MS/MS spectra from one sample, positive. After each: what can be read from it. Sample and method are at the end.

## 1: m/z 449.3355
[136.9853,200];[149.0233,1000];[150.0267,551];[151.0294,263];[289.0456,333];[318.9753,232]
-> Ion formula probably C26H45N2O4+. A better scan would help confirm this. Eluted at 31.1 min.

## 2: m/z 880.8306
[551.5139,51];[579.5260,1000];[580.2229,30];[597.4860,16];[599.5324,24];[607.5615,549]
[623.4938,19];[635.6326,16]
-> Composition C55H110NO6+; not identified further. A better scan would help confirm this. Eluted at 29.3 min.

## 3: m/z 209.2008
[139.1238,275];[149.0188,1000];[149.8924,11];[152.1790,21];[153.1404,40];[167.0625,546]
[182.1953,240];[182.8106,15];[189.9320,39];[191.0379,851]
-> Composition C13H25N2+; not identified further. A better scan would help confirm this. Much of the strong signal is not assigned to this ion. Eluted at 30.2 min.

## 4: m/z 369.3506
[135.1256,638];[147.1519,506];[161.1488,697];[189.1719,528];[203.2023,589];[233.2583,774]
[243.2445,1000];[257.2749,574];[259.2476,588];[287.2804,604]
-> Composition C27H45+; not identified further. A better scan would help confirm this. Much of the strong signal is not assigned to this ion. Eluted at 29.3 min.

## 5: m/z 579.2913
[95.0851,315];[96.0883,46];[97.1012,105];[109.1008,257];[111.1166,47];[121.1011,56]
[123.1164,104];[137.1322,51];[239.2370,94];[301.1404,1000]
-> Ion formula probably C32H44NaO8+. (p = 0.59). Eluted at 31.1 min.

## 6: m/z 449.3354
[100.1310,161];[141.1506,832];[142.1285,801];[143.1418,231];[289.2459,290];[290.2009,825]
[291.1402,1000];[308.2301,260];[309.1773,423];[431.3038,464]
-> Ion formula probably C26H45N2O4+. A better scan would help confirm this. Eluted at 29.8 min.

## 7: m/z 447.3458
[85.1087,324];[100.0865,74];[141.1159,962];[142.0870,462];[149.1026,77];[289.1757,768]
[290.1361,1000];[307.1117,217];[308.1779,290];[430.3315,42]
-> Ion formula probably C28H47O4+. A better scan would help confirm this. Much of the strong signal is not assigned to this ion. Eluted at 31.0 min.

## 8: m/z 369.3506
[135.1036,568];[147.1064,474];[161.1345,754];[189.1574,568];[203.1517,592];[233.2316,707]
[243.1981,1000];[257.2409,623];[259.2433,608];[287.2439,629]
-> Composition C27H45+; not identified further. A better scan would help confirm this. Much of the strong signal is not assigned to this ion. Eluted at 30.2 min.

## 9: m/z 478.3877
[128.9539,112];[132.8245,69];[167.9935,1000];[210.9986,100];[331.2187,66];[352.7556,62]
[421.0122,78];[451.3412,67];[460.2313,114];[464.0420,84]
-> Ion formula probably C29H52NO4+. A better scan would help confirm this. Much of the strong signal is not assigned to this ion. Eluted at 30.9 min.

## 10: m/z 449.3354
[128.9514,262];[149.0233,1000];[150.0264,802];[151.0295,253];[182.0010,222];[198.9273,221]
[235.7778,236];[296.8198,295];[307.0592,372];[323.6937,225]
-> Ion formula probably C26H45N2O4+. A better scan would help confirm this. Eluted at 29.8 min.

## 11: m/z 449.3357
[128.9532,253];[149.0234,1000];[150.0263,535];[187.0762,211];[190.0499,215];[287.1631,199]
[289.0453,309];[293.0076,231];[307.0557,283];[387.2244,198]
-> Ion formula probably C26H45N2O4+. Eluted at 30.9 min.

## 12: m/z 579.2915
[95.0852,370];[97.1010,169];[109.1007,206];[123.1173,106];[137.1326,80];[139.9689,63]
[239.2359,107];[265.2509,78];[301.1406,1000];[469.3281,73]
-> Ion formula probably C32H44NaO8+. (p = 0.59). Eluted at 30.9 min.

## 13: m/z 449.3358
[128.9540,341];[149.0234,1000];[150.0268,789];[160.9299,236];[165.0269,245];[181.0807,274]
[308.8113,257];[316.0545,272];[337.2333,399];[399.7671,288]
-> Ion formula probably C26H45N2O4+. Eluted at 30.3 min.

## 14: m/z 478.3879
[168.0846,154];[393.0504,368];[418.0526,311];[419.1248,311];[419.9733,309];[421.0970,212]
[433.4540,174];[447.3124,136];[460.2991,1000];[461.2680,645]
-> Ion formula probably C29H52NO4+. Much of the strong signal is not assigned to this ion. Eluted at 31.1 min.

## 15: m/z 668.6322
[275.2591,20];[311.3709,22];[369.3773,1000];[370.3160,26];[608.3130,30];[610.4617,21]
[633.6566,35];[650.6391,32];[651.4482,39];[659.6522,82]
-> Ion formula probably C45H82NO2+. A better scan would help confirm this. Much of the strong signal is not assigned to this ion. Eluted at 29.2 min.

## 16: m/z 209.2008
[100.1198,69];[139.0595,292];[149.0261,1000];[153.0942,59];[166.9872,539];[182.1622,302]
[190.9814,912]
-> Likely siloxane background ion. A better scan would help confirm this. (p = 0.85). Eluted at 31.1 min.

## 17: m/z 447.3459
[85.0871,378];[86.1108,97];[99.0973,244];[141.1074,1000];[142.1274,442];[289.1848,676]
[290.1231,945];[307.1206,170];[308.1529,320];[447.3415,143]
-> Ion formula probably C28H47O4+. A better scan would help confirm this. Much of the strong signal is not assigned to this ion. Eluted at 30.3 min.

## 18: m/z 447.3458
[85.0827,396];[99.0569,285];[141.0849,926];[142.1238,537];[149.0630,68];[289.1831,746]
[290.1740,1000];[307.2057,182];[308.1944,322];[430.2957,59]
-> Ion formula probably C28H47O4+. A better scan would help confirm this. Much of the strong signal is not assigned to this ion. Eluted at 29.9 min.

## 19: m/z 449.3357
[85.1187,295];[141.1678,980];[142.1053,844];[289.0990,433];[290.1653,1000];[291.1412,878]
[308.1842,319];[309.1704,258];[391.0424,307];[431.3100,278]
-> Ion formula probably C26H45N2O4+. A better scan would help confirm this. Much of the strong signal is not assigned to this ion. Eluted at 30.9 min.

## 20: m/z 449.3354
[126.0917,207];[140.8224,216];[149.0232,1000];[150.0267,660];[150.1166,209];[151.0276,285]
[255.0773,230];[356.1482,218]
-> Ion formula probably C26H45N2O4+. A better scan would help confirm this. Eluted at 29.4 min.

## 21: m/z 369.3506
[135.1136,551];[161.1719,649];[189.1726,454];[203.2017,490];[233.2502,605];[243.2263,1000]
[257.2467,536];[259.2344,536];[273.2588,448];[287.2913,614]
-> Ion formula probably C27H45+. A better scan would help confirm this. Much of the strong signal is not assigned to this ion. Eluted at 29.7 min.

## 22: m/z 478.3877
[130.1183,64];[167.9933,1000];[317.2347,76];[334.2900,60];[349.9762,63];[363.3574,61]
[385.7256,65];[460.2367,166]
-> Ion formula probably C29H52NO4+. Much of the strong signal is not assigned to this ion. Eluted at 29.7 min.

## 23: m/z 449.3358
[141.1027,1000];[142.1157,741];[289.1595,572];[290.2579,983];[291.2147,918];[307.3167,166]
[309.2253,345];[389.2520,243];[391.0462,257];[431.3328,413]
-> Ion formula probably C26H45N2O4+. Eluted at 30.3 min.

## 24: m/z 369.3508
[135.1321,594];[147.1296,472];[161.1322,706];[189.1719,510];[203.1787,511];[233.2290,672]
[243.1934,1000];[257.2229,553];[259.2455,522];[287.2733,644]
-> Ion formula probably C27H45+. A better scan would help confirm this. Much of the strong signal is not assigned to this ion. Eluted at 29.9 min.

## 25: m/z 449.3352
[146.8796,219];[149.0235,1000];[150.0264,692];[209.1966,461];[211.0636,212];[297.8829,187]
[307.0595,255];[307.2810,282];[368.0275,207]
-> Ion formula probably C26H45N2O4+. A better scan would help confirm this. Eluted at 30.0 min.

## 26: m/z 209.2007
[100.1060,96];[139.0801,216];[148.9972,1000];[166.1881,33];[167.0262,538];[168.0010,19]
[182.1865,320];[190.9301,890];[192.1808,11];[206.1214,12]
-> Composition C13H25N2+; not identified further. A better scan would help confirm this. Much of the strong signal is not assigned to this ion. Eluted at 29.7 min.

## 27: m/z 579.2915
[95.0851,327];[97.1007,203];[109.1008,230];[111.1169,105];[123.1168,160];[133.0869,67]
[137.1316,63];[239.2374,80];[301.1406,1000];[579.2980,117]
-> Ion formula probably C32H44NaO8+. (p = 0.59). Eluted at 30.4 min.

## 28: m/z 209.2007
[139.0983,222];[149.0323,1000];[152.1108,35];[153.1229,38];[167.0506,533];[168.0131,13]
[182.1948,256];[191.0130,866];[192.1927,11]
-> Composition C13H25N2+; not identified further. A better scan would help confirm this. Much of the strong signal is not assigned to this ion. Eluted at 29.8 min.

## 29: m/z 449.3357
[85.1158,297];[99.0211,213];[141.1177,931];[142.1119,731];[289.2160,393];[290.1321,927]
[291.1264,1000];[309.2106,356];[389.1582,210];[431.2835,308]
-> Ion formula probably C26H45N2O4+. A better scan would help confirm this. Much of the strong signal is not assigned to this ion. Eluted at 30.5 min.

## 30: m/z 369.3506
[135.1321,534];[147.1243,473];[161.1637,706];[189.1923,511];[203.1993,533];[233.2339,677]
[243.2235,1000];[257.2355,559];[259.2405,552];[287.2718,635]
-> Composition C27H45+; not identified further. A better scan would help confirm this. Much of the strong signal is not assigned to this ion. Eluted at 29.5 min.

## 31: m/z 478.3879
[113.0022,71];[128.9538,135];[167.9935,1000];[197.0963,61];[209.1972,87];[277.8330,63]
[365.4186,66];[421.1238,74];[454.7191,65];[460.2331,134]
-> Ion formula probably C29H52NO4+. A better scan would help confirm this. Much of the strong signal is not assigned to this ion. Eluted at 31.1 min.

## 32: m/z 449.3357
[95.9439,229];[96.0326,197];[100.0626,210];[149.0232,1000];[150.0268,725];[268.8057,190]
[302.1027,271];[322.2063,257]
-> Ion formula probably C26H45N2O4+. A better scan would help confirm this. Eluted at 30.5 min.

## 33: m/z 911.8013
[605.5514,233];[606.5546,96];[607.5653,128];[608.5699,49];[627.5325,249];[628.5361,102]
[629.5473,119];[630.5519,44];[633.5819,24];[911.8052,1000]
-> Likely formula C57H108O6 ([M+Na]+, ion C57H108NaO6+). Likely class: Glycerolipids. (p = 0.87). Eluted at 29.2 min.

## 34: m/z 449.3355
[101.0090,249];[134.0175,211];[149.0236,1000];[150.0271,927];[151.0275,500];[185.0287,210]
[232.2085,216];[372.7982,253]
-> Ion formula probably C26H45N2O4+. A better scan would help confirm this. Eluted at 30.7 min.

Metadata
Organism: Homo sapiens
Material: plasma
Method: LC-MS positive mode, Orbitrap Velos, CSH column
Extract: modified Folch chloroform/methanol
Project: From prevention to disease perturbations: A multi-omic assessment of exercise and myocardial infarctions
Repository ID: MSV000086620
